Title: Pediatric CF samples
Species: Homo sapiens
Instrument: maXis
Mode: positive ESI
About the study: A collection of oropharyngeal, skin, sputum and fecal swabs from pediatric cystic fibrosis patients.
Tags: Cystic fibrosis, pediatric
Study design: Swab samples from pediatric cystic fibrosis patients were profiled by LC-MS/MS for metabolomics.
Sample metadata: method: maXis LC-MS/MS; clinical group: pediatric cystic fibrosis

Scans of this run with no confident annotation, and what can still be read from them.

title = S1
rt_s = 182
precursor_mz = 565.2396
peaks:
#1 peak 185.0050 4
#2 peak 207.0166 3
#3 peak 219.0145 5
#4 peak 251.1243 100 "C12H20NaO4+"
#5 peak 252.1309 20
#6 peak 301.0548 3
#7 peak 337.1045 26
#8 peak 338.1104 5
#9 peak 365.1335 4 "C20H22NaO5+"
Annotation: Ion formula probably C30H38NaO9+. Estimated probability 0.57.

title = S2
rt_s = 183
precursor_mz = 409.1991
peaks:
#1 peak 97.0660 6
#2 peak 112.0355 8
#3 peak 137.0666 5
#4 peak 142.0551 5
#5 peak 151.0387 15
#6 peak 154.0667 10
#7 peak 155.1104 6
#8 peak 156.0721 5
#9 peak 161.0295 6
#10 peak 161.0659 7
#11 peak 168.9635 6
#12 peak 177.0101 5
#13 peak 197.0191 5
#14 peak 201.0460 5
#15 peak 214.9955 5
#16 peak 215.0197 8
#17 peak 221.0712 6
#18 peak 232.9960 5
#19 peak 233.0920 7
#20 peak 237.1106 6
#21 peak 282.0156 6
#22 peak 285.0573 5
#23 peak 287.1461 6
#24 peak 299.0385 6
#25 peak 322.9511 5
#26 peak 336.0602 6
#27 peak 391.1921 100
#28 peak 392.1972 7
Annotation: Ion formula probably C23H30NaO5+. A better scan would help confirm this.

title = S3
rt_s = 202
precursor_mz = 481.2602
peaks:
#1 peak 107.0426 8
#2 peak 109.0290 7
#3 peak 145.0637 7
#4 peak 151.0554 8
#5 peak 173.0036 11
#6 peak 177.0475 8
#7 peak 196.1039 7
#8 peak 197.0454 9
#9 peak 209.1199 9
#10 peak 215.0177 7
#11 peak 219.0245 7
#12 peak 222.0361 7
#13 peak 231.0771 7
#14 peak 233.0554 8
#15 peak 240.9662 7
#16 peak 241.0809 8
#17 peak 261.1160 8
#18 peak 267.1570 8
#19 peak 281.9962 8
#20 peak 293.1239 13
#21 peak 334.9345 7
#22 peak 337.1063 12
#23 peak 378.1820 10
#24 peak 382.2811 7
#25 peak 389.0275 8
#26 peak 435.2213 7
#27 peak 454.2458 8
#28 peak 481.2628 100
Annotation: Ion formula probably C20H42NaO11+. Another ion of the same compound would help confirm this.

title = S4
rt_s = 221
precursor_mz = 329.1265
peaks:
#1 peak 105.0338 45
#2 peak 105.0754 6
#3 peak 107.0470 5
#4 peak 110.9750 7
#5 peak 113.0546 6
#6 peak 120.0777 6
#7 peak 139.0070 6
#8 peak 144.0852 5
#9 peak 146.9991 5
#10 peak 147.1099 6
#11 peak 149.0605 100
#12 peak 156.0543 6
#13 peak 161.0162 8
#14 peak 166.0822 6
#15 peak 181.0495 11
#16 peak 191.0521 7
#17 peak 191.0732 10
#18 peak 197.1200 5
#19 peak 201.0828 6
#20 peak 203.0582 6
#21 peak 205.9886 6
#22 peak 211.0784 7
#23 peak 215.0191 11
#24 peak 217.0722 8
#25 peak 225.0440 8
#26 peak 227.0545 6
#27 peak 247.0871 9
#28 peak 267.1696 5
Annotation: Fragments with one fitting formula: 156.0543 C9H6N3+. Ranked ion formulas (unconfirmed): C13H21N4O4S+ (80% of fragment height). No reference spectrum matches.

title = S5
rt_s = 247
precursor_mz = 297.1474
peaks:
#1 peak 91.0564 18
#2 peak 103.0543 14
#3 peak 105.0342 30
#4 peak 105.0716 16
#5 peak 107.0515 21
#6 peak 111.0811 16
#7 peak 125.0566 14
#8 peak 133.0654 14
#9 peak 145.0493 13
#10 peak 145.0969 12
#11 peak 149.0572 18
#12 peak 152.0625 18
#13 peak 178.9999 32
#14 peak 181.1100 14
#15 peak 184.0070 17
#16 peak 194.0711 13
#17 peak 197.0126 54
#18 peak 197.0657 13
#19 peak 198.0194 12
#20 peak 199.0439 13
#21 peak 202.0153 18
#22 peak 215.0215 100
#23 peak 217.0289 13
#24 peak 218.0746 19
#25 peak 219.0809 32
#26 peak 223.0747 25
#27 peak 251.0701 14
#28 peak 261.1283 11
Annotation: Ion formula probably C19H21O3+. Some main peaks are unassigned, so the spectrum may be mixed.

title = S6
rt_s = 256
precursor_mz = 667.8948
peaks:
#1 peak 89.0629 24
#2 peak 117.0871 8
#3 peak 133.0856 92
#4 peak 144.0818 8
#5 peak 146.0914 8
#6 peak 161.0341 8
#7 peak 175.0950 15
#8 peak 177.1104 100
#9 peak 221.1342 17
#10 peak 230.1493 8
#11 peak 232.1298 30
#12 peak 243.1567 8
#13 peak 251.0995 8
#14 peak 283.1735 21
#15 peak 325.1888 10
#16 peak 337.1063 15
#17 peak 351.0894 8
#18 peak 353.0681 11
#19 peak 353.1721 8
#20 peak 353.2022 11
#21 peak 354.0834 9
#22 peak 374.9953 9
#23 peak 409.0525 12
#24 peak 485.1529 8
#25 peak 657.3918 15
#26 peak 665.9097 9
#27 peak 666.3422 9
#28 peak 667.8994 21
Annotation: Fragments with one fitting formula: 146.0914 C5H12N3O2+, 133.0856 C6H13O3+. No formula scored well. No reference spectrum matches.

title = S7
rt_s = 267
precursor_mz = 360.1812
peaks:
#1 peak 83.0502 4
#2 peak 97.9933 4
#3 peak 105.0341 100 "C7H5O+"
#4 peak 107.0669 3
#5 peak 108.0527 4
#6 peak 117.0415 4
#7 peak 117.0563 4
#8 peak 122.0966 4
#9 peak 128.9859 5
#10 peak 135.0477 6
#11 peak 150.1357 3
#12 peak 160.0479 3
#13 peak 163.0735 39
#14 peak 178.0473 4
#15 peak 181.0473 10
#16 peak 191.0740 4
#17 peak 207.0295 3
#18 peak 207.0687 4
#19 peak 214.9945 4
#20 peak 221.1039 4
#21 peak 249.0510 4
#22 peak 255.1469 3
#23 peak 280.2124 3
#24 peak 291.0760 4
#25 peak 300.1240 4
#26 peak 314.0700 4
#27 peak 334.2491 4
#28 peak 344.2450 4
Annotation: Ion formula probably C20H26NO5+. A better scan would help confirm this. Estimated probability 0.89.

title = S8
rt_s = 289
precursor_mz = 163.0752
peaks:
#1 peak 77.0388 30 "C6H5+ (C4H6O2 lost)"
#2 peak 78.0405 6
#3 peak 95.0469 6
#4 peak 96.0560 3
#5 peak 105.0341 100 "C7H5O+ (C3H6O lost)"
#6 peak 106.0364 11
Annotation: Ion C10H11O2+, likely [M+H]+ of C10H10O2; structure open. A better scan would help confirm this. Estimated probability 0.89.
Candidates for C10H10O2 [M+H]+, with the chance of each: Benzoylacetone, CC(=O)CC(=O)c1ccccc1 (37%); Allyl benzoate, C=CCOC(=O)c1ccccc1 (9%); cyclopropyl benzoate, O=C(OC1CC1)c1ccccc1 (6%); something else (48%)

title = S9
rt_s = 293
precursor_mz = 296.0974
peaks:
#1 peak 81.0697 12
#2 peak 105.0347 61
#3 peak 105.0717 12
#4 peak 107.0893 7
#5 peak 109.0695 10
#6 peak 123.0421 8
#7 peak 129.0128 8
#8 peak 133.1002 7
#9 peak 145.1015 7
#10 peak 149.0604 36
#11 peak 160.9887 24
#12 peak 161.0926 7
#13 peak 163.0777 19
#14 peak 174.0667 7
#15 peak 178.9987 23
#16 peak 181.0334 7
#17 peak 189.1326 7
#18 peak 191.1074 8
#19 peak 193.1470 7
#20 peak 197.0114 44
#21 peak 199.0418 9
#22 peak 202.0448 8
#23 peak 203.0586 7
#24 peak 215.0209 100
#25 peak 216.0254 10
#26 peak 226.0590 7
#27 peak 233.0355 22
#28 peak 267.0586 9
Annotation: Fragments with one fitting formula: 145.1015 C11H13+, 81.0697 C6H9+. No formula scored well. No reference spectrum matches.

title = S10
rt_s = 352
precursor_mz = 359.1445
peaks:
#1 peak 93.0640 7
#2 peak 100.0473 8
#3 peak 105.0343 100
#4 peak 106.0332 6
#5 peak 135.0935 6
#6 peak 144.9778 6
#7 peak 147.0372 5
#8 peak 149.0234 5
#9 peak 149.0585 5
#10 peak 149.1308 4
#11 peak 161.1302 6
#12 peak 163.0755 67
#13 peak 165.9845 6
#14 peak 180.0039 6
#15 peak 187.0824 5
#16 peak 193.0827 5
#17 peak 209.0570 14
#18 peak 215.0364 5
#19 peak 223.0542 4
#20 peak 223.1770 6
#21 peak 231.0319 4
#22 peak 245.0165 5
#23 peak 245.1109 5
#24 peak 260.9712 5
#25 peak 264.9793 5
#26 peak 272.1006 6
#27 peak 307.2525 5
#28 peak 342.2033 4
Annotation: Ion formula probably C18H24NaO6+. A better scan would help confirm this.

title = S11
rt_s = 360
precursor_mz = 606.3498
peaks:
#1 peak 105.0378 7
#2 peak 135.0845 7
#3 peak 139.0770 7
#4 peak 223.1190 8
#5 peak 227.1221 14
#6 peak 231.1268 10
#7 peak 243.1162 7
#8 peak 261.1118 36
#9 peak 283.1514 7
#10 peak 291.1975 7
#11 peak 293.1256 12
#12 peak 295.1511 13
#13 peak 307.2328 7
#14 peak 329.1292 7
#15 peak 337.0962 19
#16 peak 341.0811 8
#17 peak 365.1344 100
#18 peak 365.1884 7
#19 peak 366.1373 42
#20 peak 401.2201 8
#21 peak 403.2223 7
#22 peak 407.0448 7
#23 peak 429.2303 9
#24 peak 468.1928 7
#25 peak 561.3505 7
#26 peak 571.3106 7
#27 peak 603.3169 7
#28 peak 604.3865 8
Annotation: Ion formula probably C29H52NO12+. A better scan would help confirm this.

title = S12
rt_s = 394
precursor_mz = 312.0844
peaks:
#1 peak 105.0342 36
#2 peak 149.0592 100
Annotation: No formula scored well. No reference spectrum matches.

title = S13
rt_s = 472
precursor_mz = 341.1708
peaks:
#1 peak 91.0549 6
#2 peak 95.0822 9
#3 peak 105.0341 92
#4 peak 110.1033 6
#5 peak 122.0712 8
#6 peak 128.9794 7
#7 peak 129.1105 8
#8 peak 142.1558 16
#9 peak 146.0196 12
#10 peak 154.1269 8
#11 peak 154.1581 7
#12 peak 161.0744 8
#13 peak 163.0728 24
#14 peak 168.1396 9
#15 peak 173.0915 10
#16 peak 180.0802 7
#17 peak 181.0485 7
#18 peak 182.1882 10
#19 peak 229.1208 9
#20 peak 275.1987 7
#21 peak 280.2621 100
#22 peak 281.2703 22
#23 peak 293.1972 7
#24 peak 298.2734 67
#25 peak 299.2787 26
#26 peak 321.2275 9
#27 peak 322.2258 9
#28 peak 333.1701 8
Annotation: Fragments with one fitting formula: 173.0915 C7H13N2O3+, 154.1581 C10H20N+. No formula scored well. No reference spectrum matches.

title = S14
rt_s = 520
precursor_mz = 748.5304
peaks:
#1 peak 133.0871 9
#2 peak 169.0249 12 "C4H10O5P+"
#3 peak 177.1115 12 "C8H17O4+"
#4 peak 184.0724 100 "C5H15NO4P+"
#5 peak 185.0818 7
#6 peak 203.1083 8
#7 peak 213.0533 8 "C13H9O3+"
#8 peak 229.2159 14 "C14H29O2+"
#9 peak 231.0622 11 "C6H16O7P+"
#10 peak 325.2041 10
#11 peak 329.1929 8
#12 peak 337.1023 28 "C13H22O8P+"
#13 peak 365.1275 7
#14 peak 410.1626 8
#15 peak 435.2102 50
#16 peak 436.2133 27
#17 peak 445.2353 9
#18 peak 459.2693 12 "C20H44O9P+"
#19 peak 503.2940 11 "C22H48O10P+"
#20 peak 601.3301 8
#21 peak 605.5348 9 "C35H73O7+"
#22 peak 687.4855 7
#23 peak 731.4960 46
#24 peak 732.5078 16
#25 peak 745.3808 9
#26 peak 745.4889 10
#27 peak 746.4849 8
#28 peak 746.5970 10
Annotation: Ion formula probably C36H79NO12P+. The call may need more than this one scan. Estimated probability 0.56.

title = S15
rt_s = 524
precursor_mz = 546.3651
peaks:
#1 peak 151.0751 3
#2 peak 169.0504 7
#3 peak 177.0544 20 "C10H9O3+"
#4 peak 179.0695 17 "C10H11O3+"
#5 peak 195.0659 12
#6 peak 205.0491 13 "C11H9O4+"
#7 peak 207.0644 16 "C11H11O4+"
#8 peak 213.0782 3
#9 peak 223.0602 56 "C11H11O5+"
#10 peak 224.0608 6
#11 peak 225.0749 5 "C11H13O5+"
#12 peak 233.0432 6 "C12H9O5+"
#13 peak 241.0696 19 "C11H13O6+"
#14 peak 251.0542 100 "C12H11O6+"
#15 peak 252.0548 9
#16 peak 269.0653 28 "C12H13O7+"
#17 peak 279.1238 14 "C18H17NO2+•"
#18 peak 297.1311 7 "C15H21O6+"
#19 peak 307.1174 8
#20 peak 325.1259 11
#21 peak 337.1033 3
#22 peak 381.1883 6
Annotation: Ion C28H52NO9+, likely [M+NH4]+ of C28H48O9; structure open. Estimated probability 0.86.
